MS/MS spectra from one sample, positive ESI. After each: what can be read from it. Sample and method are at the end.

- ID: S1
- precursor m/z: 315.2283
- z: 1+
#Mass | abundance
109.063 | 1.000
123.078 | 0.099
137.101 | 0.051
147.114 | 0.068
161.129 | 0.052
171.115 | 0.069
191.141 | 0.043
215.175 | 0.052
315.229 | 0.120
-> Ion formula probably C21H31O2+. May be an in-source fragment. Estimated probability 0.79. Observed at 8.6 min. CE 23.
Annotated peaks: m/z 315.229 C21H31O2+ (precursor) | m/z 191.141 C13H19O+ | m/z 171.115 C13H15+ | m/z 123.078 C8H11O+ | m/z 109.063 C7H9O+

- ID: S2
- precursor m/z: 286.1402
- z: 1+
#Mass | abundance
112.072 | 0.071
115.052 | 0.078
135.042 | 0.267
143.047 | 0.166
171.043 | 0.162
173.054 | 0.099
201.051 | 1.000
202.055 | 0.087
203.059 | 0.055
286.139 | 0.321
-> The ion is C17H20NO3+. This scan alone may not settle the call. Some main peaks are unassigned, so the spectrum may be mixed. Observed at 8.6 min. CE 20.

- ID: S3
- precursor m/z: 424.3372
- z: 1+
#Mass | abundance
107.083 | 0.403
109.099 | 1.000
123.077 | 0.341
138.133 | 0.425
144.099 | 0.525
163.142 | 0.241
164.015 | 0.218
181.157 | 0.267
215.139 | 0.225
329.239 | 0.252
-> Ion formula probably C25H46NO4+. This scan alone may not settle the call. Some main peaks are unassigned, so the spectrum may be mixed. Observed at 8.7 min. CE 31.

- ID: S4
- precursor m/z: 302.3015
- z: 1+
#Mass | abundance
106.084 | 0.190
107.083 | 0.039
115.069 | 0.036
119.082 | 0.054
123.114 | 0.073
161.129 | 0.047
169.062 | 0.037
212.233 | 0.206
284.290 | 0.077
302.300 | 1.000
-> Neutral losses: H2O to 284.290. Observed at 8.5 min. CE 22.

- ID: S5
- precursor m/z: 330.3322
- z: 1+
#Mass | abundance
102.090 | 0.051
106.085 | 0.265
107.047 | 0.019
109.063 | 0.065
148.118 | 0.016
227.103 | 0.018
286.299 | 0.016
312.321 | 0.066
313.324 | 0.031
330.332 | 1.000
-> The ion is C20H44NO2+. This scan alone may not settle the call. Estimated probability 0.92. Observed at 8.6 min. CE 24.

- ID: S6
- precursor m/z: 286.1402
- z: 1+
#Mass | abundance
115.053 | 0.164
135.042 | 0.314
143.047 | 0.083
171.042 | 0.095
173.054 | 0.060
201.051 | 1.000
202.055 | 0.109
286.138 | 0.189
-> The ion is C17H20NO3+. This scan alone may not settle the call. Some main peaks are unassigned, so the spectrum may be mixed. Observed at 8.7 min. CE 20.

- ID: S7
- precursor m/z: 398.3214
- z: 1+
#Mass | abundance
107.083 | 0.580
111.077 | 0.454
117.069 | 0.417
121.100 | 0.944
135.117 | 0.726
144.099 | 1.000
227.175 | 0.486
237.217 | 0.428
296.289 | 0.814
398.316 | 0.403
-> Ion formula probably C23H44NO4+. This scan alone may not settle the call. Some main peaks are unassigned, so the spectrum may be mixed. Observed at 8.6 min. CE 29.4.

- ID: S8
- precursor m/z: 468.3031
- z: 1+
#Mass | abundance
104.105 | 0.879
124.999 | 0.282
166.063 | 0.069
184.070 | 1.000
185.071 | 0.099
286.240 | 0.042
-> The ion is C22H47NO7P+. Class: Glycerophospholipids. This scan alone may not settle the call. Estimated probability 0.96. Observed at 8.6 min. CE 35.
Annotated peaks: m/z 124.999 C2H6O4P+ | m/z 104.105 C5H14NO+

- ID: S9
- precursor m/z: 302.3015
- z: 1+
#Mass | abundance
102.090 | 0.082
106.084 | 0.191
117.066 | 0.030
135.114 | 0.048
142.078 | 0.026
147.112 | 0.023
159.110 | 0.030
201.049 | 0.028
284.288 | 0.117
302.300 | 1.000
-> No confident match or formula. Observed at 8.2 min. CE 22.

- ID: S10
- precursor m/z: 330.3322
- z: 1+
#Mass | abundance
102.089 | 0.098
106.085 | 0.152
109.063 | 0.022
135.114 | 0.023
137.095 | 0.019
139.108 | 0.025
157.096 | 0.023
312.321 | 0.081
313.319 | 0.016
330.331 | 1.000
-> Neutral losses: H2O to 312.321. Low-mass fragments fit 106.085 C4H12NO2+. Observed at 8.7 min. CE 24.

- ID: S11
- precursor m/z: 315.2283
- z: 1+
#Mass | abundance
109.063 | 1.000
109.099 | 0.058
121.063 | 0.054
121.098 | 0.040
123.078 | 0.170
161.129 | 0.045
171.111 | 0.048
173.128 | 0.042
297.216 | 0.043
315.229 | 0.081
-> Tentatively progesterone, CC(=O)C1CCC2C3CCC4=CC(=O)CCC4(C)C3CCC12C or a related isomer (C21H30O2, [M+H]+). This scan alone may not settle the call. Estimated probability 0.67. Observed at 8.4 min. CE 23.
Annotated peaks: m/z 315.229 C21H31O2+ (precursor) | m/z 109.063 C7H9O+
Candidates for C21H30O2 [M+H]+, with the chance of each: progesterone, CC(=O)C1CCC2C3CCC4=CC(=O)CCC4(C)C3CCC12C (47%) | CC(=O)C1CCC2C1CCC1(C)C2CCC2=CC(=O)CCC21C (14%) | C=C1CCC(O)CC1=CC=C1CCCC2(C)C(C(C)=O)CCC12 (9%) | CC(C)C12CCC3C(CCC4=CC(=O)CCC43C)C1CCC2=O (5%) | CC(=O)C1CCC2C3CCC4=CCC(=O)CC4(C)C3CCC12C (3%) | other (22%)

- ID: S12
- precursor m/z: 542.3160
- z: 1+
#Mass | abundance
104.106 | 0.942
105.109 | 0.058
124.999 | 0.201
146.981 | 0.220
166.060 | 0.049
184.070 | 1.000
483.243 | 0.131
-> Ion formula probably C26H50NNaO7P+. This scan alone may not settle the call. Estimated probability 0.89. Observed at 8.4 min. CE 41.
Annotated peaks: m/z 483.243 C23H41NaO7P+ | m/z 146.981 C2H5NaO4P+ | m/z 104.106 C5H14NO+

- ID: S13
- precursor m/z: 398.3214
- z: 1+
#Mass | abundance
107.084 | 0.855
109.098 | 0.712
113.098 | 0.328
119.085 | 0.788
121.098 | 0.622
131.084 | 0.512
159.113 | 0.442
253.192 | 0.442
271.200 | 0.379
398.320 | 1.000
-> Low-mass fragments fit 131.084 C10H11+, 119.085 C9H11+, 107.084 C8H11+. Observed at 8.4 min. CE 29.4.

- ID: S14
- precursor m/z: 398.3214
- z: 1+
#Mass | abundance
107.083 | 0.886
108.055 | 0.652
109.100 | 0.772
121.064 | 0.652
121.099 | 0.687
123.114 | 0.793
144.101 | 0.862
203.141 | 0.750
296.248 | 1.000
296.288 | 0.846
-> Ion formula probably C23H44NO4+. This scan alone may not settle the call. Some main peaks are unassigned, so the spectrum may be mixed. Observed at 8.7 min. CE 29.4.

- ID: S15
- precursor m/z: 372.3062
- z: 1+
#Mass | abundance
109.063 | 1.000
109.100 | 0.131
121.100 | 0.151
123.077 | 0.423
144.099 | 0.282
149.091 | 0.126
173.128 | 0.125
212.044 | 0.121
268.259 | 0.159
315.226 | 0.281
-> Ion formula probably C21H42NO4+. This scan alone may not settle the call. Some main peaks are unassigned, so the spectrum may be mixed. Observed at 8.3 min. CE 27.

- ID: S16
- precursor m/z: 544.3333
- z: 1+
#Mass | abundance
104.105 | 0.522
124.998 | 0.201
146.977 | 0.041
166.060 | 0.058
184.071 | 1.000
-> Likely the lipid LPC 20:4 (C28H50NO7P, [M+H]+). Estimated probability 0.89. Observed at 8.4 min. CE 41.
Annotated peaks: m/z 184.071 C5H15NO4P+ | m/z 124.998 C2H6O4P+ | m/z 104.105 C5H14NO+

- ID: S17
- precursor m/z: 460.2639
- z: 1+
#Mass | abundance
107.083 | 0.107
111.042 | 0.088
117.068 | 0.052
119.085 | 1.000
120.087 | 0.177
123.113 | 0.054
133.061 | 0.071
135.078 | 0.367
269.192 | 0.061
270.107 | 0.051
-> Ion formula probably C26H38NO6+. This scan alone may not settle the call. Estimated probability 0.89. Observed at 8.6 min. CE 34.
Annotated peaks: m/z 119.085 C9H11+ | m/z 117.068 C9H9+

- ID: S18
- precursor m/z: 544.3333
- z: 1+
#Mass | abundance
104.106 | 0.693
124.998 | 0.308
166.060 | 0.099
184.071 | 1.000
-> Likely the lipid LPC 20:4 (C28H50NO7P, [M+H]+). Estimated probability 0.77. Observed at 8.6 min. CE 41.
Annotated peaks: m/z 184.071 C5H15NO4P+ | m/z 104.106 C5H14NO+

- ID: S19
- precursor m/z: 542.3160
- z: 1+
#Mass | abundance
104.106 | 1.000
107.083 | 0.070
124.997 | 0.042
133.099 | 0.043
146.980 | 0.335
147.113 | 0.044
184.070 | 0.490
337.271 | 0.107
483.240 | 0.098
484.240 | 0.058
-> Likely the lipid LPC 18:2 (C26H50NO7P, [M+Na]+). Estimated probability 0.79. Observed at 8.6 min. CE 41.
Annotated peaks: m/z 484.240 C22H40NNaO7P+ | m/z 146.980 C2H5NaO4P+ | m/z 133.099 C10H13+ | m/z 104.106 C5H14NO+

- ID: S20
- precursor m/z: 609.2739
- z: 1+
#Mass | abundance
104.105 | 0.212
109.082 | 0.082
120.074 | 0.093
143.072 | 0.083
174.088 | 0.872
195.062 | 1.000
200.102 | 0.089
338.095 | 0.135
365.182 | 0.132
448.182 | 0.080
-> The ion is C33H41N2O9+. This scan alone may not settle the call. Observed at 8.6 min. CE 46.

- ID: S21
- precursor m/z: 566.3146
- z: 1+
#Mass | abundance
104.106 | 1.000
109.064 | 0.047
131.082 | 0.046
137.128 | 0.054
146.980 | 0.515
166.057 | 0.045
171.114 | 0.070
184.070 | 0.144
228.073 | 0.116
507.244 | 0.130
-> Tentatively the lipid LPC 20:4 (C28H50NO7P, [M+Na]+). Estimated probability 0.60. Observed at 8.8 min. CE 43.
Annotated peaks: m/z 507.244 C25H41NaO7P+ | m/z 228.073 C8H16NNaO3P+ | m/z 146.980 C2H5NaO4P+ | m/z 109.064 C7H9O+ | m/z 104.106 C5H14NO+

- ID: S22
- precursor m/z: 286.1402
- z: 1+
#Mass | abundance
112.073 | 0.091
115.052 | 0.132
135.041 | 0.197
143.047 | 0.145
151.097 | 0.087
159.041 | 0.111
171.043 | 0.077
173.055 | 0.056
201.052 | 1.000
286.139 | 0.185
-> The ion is C17H20NO3+. This scan alone may not settle the call. Some main peaks are unassigned, so the spectrum may be mixed. Observed at 8.3 min. CE 20.

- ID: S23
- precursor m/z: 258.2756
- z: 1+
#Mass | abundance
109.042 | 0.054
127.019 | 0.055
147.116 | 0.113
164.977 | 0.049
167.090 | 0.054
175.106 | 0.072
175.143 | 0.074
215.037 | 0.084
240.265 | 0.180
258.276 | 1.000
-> Neutral losses: H2O to 240.265. Observed at 8.4 min. CE 18.2.

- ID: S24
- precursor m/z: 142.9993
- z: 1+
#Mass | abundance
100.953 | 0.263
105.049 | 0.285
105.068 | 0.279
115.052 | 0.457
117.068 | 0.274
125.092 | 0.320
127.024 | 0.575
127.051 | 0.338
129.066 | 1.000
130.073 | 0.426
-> Neutral losses: C3H6 to 100.953. Observed at 8.3 min. CE 9.

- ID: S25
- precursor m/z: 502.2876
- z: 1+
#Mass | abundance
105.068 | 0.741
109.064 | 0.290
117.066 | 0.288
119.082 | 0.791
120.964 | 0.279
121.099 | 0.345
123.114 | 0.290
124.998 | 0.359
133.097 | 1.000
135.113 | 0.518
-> No confident match or formula. Observed at 8.4 min. CE 38.

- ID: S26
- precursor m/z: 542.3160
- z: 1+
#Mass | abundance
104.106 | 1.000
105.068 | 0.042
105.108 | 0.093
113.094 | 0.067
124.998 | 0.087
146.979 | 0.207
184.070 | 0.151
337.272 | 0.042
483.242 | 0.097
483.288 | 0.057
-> Likely the lipid LPC 18:2 (C26H50NO7P, [M+Na]+). Estimated probability 0.78. Observed at 8.8 min. CE 41.
Annotated peaks: m/z 483.242 C23H41NaO7P+ | m/z 337.272 C21H37O3+ | m/z 113.094 C7H13O+ | m/z 104.106 C5H14NO+

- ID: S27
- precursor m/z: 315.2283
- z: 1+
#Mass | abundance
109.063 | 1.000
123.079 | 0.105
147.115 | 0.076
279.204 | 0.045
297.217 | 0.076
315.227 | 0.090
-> [M+H]+ of C21H30O2; best candidate, uncertain: progesterone, CC(=O)C1CCC2C3CCC4=CC(=O)CCC4(C)C3CCC12C. Estimated probability 0.59. Observed at 8.3 min. CE 23.
Annotated peaks: m/z 315.227 C21H31O2+ (precursor) | m/z 297.217 C21H29O+ | m/z 147.115 C11H15+ | m/z 123.079 C8H11O+ | m/z 109.063 C7H9O+
Candidates for C21H30O2 [M+H]+, with the chance of each: progesterone, CC(=O)C1CCC2C3CCC4=CC(=O)CCC4(C)C3CCC12C (59%) | C=C1CCC(O)CC1=CC=C1CCCC2(C)C(C(C)=O)CCC12 (8%) | CC(=O)C1CCC2C1CCC1(C)C2CCC2=CC(=O)CCC21C (7%) | CC(C)C12CCC3C(CCC4=CC(=O)CCC43C)C1CCC2=O (4%) | other (22%)

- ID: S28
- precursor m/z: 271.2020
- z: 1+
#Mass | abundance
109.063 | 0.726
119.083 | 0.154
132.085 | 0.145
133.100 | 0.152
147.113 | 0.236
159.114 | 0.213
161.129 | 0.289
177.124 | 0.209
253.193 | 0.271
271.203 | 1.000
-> The ion is C19H27O+. This scan alone may not settle the call. Some main peaks are unassigned, so the spectrum may be mixed. Observed at 8.2 min. CE 19.

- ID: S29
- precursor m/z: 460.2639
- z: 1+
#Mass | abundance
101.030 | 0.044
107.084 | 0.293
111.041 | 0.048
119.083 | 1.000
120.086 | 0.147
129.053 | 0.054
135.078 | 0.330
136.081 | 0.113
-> Ion formula probably C26H38NO6+. This scan alone may not settle the call. Some main peaks are unassigned, so the spectrum may be mixed. Observed at 8.4 min. CE 34.

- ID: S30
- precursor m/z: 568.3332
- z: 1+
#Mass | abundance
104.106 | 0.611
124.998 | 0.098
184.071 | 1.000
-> Ion C30H51NO7P+, likely [M+H]+ of C30H50NO7P; structure open. Estimated probability 0.83. Observed at 8.6 min. CE 43.
Annotated peaks: m/z 184.071 C5H15NO4P+ | m/z 104.106 C5H14NO+

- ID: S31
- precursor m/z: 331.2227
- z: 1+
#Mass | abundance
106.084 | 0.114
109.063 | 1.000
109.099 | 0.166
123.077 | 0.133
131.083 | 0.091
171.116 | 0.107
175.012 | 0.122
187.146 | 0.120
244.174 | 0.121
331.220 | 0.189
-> Ion formula probably C21H31O3+. Estimated probability 0.66. Observed at 8.2 min. CE 24.
Annotated peaks: m/z 331.220 C21H31O3+ (precursor) | m/z 187.146 C14H19+ | m/z 171.116 C13H15+ | m/z 109.063 C7H9O+

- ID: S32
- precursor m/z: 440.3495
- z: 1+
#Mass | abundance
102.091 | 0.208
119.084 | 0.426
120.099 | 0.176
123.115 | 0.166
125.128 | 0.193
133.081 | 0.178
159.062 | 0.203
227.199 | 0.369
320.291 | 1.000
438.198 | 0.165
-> Ion formula probably C29H46NO2+. This scan alone may not settle the call. Some main peaks are unassigned, so the spectrum may be mixed. Observed at 8.3 min. CE 33.

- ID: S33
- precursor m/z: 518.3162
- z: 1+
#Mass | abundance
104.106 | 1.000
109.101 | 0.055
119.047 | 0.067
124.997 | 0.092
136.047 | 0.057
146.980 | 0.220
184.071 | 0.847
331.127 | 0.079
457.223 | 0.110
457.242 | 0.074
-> Tentatively the lipid LPC 16:0 (C24H50NO7P, [M+Na]+). Another ion of the same compound would help confirm this. Estimated probability 0.50. Observed at 8.2 min. CE 39.
Annotated peaks: m/z 331.127 C13H25NaO6P+ | m/z 146.980 C2H5NaO4P+ | m/z 119.047 C8H7O+ | m/z 104.106 C5H14NO+

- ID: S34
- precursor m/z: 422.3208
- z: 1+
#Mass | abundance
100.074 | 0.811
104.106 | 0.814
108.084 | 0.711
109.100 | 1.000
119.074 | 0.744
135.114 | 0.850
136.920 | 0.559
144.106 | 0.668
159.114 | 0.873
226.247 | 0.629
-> Ion formula probably C23H45NNaO4+. Observed at 8.7 min. CE 31.

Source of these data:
Organism or sample type: Homo sapiens
Mass spectrometer: Agilent 6550 QTOF
Method: RPLC positive mode
Material: follicular fluid
Sample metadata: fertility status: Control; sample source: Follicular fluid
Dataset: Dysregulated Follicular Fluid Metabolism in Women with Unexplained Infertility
